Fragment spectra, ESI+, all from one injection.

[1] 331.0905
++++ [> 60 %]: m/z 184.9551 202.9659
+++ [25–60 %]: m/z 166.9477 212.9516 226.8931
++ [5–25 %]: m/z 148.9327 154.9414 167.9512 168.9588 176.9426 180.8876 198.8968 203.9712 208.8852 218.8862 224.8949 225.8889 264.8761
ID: Probably not a sample metabolite as such: iron adduct ion, FeC13H25NO3S+. This scan alone may not settle the call. RT 7.0 min.

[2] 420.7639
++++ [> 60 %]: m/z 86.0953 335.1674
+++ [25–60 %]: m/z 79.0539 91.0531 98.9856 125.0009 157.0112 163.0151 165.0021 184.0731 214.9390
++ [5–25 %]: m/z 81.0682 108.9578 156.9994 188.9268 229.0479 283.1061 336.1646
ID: Formula: undetermined. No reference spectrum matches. RT 6.3 min.

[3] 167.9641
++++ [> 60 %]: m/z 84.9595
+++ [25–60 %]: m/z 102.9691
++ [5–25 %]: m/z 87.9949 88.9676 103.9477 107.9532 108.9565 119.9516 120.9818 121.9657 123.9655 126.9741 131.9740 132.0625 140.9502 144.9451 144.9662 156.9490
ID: Reads as inorganic or metal-containing ion. This scan alone may not settle the call. RT 6.8 min.

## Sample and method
MS platform: maXis
Study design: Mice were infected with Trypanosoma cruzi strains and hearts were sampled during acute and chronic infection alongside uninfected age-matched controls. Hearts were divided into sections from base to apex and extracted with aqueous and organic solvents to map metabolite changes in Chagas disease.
Run details: run type: pooled QC
Dataset: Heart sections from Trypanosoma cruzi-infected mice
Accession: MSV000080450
